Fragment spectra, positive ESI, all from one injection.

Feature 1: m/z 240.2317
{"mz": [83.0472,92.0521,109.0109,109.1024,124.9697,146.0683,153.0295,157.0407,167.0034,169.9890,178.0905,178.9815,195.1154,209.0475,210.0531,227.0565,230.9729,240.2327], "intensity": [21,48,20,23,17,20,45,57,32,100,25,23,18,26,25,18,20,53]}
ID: Composition C15H30NO+; not identified further. May be an in-source fragment. Much of the strong signal is not assigned to this ion. tR 455 s. Collision energy 15.

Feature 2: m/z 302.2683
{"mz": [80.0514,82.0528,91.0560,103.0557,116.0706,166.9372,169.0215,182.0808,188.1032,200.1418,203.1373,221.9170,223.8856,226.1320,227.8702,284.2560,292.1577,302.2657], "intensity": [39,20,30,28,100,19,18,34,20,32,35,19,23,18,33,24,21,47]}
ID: Ion formula probably C17H36NO3+. Much of the strong signal is not assigned to this ion. tR 460 s. Collision energy 15.

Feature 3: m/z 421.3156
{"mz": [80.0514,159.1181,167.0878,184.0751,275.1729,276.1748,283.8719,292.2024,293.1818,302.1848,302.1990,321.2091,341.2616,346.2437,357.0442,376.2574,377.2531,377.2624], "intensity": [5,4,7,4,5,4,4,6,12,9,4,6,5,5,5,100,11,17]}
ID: Candidate ion formulas, none certain: C23H41N4O3+ 0.12. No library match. tR 476 s. Collision energy 15.

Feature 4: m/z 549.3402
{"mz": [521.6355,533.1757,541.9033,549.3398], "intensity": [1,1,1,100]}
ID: Reads as multiply charged ion. This ion alone may not settle the call. tR 490 s. Collision energy 15.

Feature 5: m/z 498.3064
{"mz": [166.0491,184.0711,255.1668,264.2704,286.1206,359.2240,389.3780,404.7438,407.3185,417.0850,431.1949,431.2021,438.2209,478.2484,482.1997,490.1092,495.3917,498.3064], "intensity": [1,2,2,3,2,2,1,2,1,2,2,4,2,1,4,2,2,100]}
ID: Reads as multiply charged ion. This ion alone may not settle the call. tR 485 s. Collision energy 15.

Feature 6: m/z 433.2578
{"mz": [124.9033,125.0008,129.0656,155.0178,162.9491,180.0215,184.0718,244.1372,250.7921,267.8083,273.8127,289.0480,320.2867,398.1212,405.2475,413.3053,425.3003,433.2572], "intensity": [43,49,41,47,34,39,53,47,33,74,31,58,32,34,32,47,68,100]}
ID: No confident formula. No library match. The spectrum may be mixed. tR 431 s. Collision energy 15.

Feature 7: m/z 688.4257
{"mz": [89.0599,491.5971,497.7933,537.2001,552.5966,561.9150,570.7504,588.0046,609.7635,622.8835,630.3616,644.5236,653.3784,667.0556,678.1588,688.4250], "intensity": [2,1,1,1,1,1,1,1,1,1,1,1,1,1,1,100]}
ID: Reads as multiply charged ion. This ion alone may not settle the call. The spectrum may be mixed. tR 493 s. Collision energy 15.

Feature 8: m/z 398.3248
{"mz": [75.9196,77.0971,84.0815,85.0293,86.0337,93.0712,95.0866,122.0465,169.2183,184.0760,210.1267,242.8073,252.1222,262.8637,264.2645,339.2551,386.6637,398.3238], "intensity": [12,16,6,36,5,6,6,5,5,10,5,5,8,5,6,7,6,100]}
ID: Ion formula probably C23H44NO4+. tR 483 s. Collision energy 15.

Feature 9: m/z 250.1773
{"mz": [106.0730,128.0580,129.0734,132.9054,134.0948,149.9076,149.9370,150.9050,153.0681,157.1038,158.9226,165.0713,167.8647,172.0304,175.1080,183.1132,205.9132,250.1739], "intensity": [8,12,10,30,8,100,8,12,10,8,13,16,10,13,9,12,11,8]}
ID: No confident formula. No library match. tR 442 s. Collision energy 15.

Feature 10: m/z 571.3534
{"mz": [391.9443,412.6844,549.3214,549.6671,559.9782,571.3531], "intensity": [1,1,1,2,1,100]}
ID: Reads as multiply charged ion. This ion alone may not settle the call. tR 488 s. Collision energy 15.

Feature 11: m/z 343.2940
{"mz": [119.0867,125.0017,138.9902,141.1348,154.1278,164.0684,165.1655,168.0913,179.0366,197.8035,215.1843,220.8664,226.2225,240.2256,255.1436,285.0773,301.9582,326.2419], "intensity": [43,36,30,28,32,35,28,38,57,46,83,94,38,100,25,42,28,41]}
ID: Composition C19H39N2O3+; not identified further. A better scan would help confirm this. Much of the strong signal is not assigned to this ion. tR 456 s. Collision energy 15.

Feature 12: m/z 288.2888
{"mz": [70.0653,75.0886,79.8970,82.9775,88.0766,95.1083,100.9496,103.9193,105.8507,106.0871,118.1594,144.8780,205.1175,208.9623,219.8517,267.7886,275.7727,288.2888], "intensity": [5,3,4,2,13,2,2,2,3,27,5,3,3,2,5,2,2,100], "annotation": ["C4H8N+","","","","C4H10NO+","","","","","C4H12NO2+ (loss of C13H26)","","","","","","","","C17H38NO2+ (precursor)"]}
ID: Ion formula probably C17H38NO2+. tR 441 s. Collision energy 15.
Ranked candidates for C17H34O2 [M+NH4]+: Methyl hexadecanoate, CCCCCCCCCCCCCCCC(=O)OC: 30%; FA 17:0, CCCCCCCCCCCCCCCCC(=O)O: 24%; something else: 46%

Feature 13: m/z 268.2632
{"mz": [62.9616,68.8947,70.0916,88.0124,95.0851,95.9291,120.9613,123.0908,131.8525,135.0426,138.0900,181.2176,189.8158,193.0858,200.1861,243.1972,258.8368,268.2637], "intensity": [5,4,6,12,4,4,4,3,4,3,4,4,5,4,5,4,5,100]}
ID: No confident formula. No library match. tR 487 s. Collision energy 15.

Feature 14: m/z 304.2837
{"mz": [88.0758,118.0872,256.2631,257.2659,286.2693,286.2758,304.2831], "intensity": [28,5,100,24,5,6,77], "annotation": ["C4H10NO+","C5H12NO2+ (loss of C12H26O)","C16H34NO+ (loss of CH4O2)","","","C17H36NO2+ (loss of H2O)","C17H38NO3+ (precursor)"]}
ID: [M+H]+ of C17H37NO3; a weak lead is N,N-bis(2-hydroxyethyl)tridecan-1-amine oxide, CCCCCCCCCCCCC[N+]([O-])(CCO)CCO or something close to it. A better scan would help confirm this. tR 454 s. Collision energy 15.
Ranked candidates for C17H37NO3 [M+H]+: N,N-bis(2-hydroxyethyl)tridecan-1-amine oxide, CCCCCCCCCCCCC[N+]([O-])(CCO)CCO: 61%; something else: 39%

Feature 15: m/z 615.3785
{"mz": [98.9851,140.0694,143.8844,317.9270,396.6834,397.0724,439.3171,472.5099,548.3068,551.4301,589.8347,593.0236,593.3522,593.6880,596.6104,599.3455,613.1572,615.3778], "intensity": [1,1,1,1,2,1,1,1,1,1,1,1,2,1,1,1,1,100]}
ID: Reads as multiply charged ion. This ion alone may not settle the call. tR 489 s. Collision energy 15.

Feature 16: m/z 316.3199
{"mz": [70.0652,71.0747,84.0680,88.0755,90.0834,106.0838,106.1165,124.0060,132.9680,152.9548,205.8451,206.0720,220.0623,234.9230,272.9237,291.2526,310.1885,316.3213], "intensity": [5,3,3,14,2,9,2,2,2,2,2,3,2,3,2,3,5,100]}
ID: Ion formula probably C19H42NO2+. tR 466 s. Collision energy 15.

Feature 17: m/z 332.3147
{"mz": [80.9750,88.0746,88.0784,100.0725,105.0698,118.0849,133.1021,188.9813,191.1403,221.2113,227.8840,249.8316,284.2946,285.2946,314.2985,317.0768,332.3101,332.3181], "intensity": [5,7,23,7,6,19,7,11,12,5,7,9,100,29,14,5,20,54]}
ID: Ion formula probably C19H42NO3+. tR 476 s. Collision energy 15.

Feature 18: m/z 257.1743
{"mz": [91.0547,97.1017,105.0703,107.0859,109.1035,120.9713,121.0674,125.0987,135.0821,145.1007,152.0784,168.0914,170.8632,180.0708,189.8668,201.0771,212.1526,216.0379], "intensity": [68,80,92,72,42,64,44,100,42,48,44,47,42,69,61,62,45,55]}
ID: Composition C14H25O4+; not identified further. A better scan would help confirm this. Much of the strong signal is not assigned to this ion. tR 426 s. Collision energy 15.

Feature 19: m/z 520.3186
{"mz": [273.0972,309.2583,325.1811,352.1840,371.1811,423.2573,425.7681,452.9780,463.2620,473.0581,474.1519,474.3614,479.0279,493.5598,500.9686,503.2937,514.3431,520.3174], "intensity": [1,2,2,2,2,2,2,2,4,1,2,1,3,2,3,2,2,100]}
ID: Ion formula probably C26H49NO7P+. What was isolated is the M+2 isotope of that ion. The spectrum may be mixed. tR 485 s. Collision energy 15.

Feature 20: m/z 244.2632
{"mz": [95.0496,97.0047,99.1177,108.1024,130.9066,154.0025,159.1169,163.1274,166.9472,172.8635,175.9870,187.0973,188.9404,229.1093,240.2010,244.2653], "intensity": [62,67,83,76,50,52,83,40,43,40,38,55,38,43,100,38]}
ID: Ion formula probably C15H34NO+. A better scan would help confirm this. Much of the strong signal is not assigned to this ion. tR 450 s. Collision energy 15.

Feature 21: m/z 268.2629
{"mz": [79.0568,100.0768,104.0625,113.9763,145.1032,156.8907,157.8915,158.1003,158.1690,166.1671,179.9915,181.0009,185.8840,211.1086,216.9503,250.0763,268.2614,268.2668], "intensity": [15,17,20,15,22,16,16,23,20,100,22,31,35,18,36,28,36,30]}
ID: Composition C17H34NO+; not identified further. This ion alone may not settle the call. Much of the strong signal is not assigned to this ion. tR 458 s. Collision energy 15.

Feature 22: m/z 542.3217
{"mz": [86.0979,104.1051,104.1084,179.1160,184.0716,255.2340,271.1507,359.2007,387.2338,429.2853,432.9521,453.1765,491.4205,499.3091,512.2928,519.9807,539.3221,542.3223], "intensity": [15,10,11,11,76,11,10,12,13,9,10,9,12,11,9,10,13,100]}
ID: Ion formula probably C28H49NO7P+. A better scan would help confirm this. tR 502 s. Collision energy 15.

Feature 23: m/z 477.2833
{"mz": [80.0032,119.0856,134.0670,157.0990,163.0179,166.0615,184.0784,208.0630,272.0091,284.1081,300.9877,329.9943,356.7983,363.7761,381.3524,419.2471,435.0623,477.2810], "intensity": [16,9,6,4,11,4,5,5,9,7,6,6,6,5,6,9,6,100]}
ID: No confident formula. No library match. tR 430 s. Collision energy 15.

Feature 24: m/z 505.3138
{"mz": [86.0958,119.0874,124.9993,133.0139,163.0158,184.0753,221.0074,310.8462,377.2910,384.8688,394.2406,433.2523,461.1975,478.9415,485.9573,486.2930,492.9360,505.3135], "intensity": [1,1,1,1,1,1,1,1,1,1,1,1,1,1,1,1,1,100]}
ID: Reads as multiply charged ion. This ion alone may not settle the call. tR 497 s. Collision energy 15.

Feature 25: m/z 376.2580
{"mz": [96.0741,125.0725,135.0551,208.1455,209.1260,210.1143,219.1164,275.1761,277.1838,292.2005,293.1810,293.1870,302.1856,303.1818,303.1892,303.7949,341.2938,376.2573], "intensity": [10,3,4,3,13,3,3,27,3,11,6,7,22,8,6,4,3,100], "annotation": ["","","C7H7N2O+","C11H18N3O+ (loss of C10H16O2)","","C11H16NO3+ (loss of C10H18N2)","","C16H23N2O2+ (loss of C5H11NO)","C20H23N+•","C16H26N3O2+ (loss of C5H8O)","","C16H25N2O3+ (loss of C5H9N)","C17H24N3O2+ (loss of C4H10O)","C18H25NO3+•","","","","C21H34N3O3+ (precursor)"]}
ID: Ion formula probably C21H34N3O3+. A better scan would help confirm this. tR 475 s. Collision energy 15.
Ranked candidates for C21H33N3O3 [M+H]+: CC(C)(C)C(=O)Nc1cc(NC(=O)C(C)(C)C)cc(NC(=O)C(C)(C)C)c1: 28%; N-tert-butyl-3,5-bis(3-methylbutanoylamino)benzamide, CC(C)CC(=O)Nc1cc(NC(=O)CC(C)C)cc(C(=O)NC(C)(C)C)c1: 4%; something else: 68%

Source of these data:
Instrument: Waters SYNAPT G2-S
